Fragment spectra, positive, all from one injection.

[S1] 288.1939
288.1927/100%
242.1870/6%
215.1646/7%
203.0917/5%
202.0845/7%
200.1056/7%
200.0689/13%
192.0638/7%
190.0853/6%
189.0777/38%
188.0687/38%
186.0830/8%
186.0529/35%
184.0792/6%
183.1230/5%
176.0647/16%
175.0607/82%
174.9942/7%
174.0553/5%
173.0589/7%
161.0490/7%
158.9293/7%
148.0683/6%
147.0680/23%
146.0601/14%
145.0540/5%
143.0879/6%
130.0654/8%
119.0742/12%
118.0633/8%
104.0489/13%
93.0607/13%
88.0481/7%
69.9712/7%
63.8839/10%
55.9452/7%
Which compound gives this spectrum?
Tentative composition C18H26NO2+. It comes off at 10.9 min.

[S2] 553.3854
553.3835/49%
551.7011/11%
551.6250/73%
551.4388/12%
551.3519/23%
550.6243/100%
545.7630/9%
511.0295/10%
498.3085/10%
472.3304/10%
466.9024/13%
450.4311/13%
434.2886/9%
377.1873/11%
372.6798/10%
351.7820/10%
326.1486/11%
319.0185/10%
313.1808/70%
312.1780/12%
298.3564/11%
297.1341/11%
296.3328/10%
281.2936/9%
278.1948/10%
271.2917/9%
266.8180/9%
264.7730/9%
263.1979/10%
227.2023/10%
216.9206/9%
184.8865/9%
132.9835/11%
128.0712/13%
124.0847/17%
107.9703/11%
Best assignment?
Tentative composition C33H54NaO5+. This scan alone may not settle the call. Much of the strong signal is not assigned to this ion. It comes off at 10.9 min.

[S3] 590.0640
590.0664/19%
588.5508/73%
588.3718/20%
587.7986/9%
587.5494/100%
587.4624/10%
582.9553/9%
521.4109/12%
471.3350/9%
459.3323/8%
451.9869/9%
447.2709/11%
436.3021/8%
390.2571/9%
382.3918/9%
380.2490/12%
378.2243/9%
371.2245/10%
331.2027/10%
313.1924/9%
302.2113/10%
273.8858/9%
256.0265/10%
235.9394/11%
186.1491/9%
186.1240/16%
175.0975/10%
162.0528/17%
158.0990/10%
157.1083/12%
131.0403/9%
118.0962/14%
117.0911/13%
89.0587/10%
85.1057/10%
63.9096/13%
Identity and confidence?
Fragments with one fitting formula: 118.0962 C4H12N3O+, 89.0587 C4H9O2+. Formula: undetermined. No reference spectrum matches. It comes off at 11.0 min.

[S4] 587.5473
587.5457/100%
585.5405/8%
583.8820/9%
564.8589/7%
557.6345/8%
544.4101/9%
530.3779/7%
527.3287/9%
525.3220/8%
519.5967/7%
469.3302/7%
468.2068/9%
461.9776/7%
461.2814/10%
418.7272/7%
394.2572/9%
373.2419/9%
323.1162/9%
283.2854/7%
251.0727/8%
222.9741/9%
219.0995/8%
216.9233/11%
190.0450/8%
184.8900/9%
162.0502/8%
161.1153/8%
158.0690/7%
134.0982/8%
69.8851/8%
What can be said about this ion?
Tentative composition C36H72N2NaO2+. Another ion of the same compound would help confirm this. It comes off at 11.0 min.

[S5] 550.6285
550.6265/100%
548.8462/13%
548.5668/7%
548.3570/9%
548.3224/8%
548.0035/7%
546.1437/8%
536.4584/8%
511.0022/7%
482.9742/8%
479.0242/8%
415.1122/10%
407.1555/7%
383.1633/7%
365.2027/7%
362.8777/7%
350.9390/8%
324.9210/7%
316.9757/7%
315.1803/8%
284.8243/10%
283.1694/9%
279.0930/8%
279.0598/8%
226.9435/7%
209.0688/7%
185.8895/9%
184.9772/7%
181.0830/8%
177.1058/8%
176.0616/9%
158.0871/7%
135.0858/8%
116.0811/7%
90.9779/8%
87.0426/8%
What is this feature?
Tentative composition C38H80N+. It comes off at 11.3 min.

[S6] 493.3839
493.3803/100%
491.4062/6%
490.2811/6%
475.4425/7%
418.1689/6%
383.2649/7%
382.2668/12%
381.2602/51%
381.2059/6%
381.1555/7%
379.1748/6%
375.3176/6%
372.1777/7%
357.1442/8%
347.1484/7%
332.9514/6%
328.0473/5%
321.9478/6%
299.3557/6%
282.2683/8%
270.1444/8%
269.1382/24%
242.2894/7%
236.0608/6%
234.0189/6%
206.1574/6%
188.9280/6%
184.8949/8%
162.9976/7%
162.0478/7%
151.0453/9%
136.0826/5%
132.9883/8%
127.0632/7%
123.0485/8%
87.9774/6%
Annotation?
Tentative composition C28H54NaO5+. This scan alone may not settle the call. It comes off at 11.4 min.

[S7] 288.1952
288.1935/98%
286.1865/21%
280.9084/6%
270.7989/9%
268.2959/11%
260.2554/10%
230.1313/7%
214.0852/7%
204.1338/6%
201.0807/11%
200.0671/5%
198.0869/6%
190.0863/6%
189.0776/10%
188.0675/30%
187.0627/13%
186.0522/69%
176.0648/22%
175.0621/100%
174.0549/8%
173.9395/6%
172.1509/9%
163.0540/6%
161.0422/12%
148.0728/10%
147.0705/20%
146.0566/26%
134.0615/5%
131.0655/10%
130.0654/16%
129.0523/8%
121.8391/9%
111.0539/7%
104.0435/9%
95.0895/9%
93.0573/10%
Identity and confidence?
Composition C18H26NO2+; not identified further. This scan alone may not settle the call. It comes off at 11.4 min.

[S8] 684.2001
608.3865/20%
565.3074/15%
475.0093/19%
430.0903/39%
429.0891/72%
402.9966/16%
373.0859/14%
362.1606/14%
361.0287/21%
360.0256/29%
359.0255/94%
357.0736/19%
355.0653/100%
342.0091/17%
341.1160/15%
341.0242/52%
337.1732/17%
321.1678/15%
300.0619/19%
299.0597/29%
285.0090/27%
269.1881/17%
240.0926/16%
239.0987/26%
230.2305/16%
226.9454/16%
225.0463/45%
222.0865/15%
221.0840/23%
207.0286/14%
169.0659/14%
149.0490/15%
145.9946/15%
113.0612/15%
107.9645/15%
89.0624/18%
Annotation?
Reads as siloxane background ion. This scan alone may not settle the call. It comes off at 11.5 min.

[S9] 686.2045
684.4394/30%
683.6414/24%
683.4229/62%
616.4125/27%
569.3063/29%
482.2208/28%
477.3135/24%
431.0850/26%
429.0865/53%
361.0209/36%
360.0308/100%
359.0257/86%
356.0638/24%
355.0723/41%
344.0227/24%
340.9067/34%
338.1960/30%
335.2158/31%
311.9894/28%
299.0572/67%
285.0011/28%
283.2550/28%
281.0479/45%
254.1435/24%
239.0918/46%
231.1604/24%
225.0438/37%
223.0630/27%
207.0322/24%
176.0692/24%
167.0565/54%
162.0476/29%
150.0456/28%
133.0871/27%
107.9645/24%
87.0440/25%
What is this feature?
Fragments with one fitting formula: 87.0440 C4H7O2+. Formula: undetermined. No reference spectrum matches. It comes off at 11.7 min.

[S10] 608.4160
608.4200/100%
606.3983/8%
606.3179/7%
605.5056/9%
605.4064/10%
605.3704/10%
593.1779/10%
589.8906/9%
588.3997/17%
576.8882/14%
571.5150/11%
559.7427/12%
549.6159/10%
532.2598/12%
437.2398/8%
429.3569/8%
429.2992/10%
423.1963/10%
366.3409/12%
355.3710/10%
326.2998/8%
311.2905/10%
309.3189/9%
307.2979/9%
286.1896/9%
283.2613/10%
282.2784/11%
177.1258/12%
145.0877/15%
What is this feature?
Tentative composition C38H55N3NaO2+. Another ion of the same compound would help confirm this. It comes off at 11.8 min.

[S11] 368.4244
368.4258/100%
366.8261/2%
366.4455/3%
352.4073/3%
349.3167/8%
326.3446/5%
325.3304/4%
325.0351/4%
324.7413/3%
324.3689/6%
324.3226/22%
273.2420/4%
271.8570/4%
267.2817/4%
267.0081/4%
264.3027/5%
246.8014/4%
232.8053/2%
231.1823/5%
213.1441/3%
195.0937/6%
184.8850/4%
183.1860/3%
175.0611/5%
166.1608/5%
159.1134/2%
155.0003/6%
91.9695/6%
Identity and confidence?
Tentative composition C25H54N+. This scan alone may not settle the call. It comes off at 11.9 min.

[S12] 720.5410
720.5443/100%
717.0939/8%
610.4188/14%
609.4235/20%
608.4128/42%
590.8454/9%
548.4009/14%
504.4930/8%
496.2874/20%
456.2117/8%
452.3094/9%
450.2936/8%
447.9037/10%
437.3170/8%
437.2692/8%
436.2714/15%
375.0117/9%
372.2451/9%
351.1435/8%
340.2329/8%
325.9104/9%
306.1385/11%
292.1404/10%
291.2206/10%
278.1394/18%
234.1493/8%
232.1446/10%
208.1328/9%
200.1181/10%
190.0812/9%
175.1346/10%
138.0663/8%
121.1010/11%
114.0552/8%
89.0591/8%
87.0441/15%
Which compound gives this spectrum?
Fragments with one fitting formula: 121.1010 C9H13+, 114.0552 C5H8NO2+, 89.0591 C4H9O2+, 87.0441 C4H7O2+. Often a marker: 89.0591 (polyethylene glycol unit); isomers are possible. Tentative formulas, best first: C42H74NO8+, score 0.38. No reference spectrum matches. It comes off at 12.2 min.

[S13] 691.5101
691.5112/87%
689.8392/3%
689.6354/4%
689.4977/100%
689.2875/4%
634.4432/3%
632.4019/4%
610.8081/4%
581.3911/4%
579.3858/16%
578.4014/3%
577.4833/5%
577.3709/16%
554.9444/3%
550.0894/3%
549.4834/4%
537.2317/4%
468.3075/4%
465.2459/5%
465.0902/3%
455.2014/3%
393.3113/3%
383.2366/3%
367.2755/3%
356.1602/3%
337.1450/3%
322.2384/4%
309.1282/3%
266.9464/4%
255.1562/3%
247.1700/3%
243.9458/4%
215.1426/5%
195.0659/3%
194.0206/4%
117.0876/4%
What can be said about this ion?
Tentative composition C39H72NaO8+. Another ion of the same compound would help confirm this. It comes off at 12.4 min.

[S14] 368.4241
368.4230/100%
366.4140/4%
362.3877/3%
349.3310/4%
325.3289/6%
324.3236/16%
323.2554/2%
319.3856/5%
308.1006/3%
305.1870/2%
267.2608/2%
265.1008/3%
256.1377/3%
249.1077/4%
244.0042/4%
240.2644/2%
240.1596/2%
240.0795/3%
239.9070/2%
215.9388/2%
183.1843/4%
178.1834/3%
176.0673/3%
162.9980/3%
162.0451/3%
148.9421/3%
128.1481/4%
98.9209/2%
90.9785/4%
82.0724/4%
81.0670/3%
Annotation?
Tentative composition C25H54N+. It comes off at 12.4 min.

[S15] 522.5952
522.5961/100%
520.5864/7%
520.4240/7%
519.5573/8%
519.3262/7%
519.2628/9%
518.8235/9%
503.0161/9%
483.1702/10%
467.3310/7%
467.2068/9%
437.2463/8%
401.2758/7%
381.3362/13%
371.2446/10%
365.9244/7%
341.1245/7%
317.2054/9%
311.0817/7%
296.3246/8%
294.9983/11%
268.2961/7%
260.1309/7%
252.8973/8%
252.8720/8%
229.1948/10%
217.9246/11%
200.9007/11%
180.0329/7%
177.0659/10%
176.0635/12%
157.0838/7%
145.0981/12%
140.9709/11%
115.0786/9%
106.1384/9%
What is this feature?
Tentative composition C36H76N+. This scan alone may not settle the call. It comes off at 12.8 min.

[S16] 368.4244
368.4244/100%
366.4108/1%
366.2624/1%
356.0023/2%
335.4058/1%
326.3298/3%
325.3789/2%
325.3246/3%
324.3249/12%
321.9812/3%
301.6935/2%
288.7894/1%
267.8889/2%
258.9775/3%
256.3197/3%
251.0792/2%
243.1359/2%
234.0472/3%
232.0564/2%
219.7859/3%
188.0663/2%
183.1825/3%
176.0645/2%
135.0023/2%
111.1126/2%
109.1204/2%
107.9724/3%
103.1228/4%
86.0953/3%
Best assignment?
Tentative composition C25H54N+. It comes off at 13.0 min.

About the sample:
Organism: Pseudomonas aeruginosa
Instrument: maXis
Preparation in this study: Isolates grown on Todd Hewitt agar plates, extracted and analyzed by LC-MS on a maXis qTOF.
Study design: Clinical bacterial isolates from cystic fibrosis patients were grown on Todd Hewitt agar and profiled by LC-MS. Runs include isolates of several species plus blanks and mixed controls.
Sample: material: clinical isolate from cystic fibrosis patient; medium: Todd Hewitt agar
Data set: CF Strains Todd Hewitt Agar
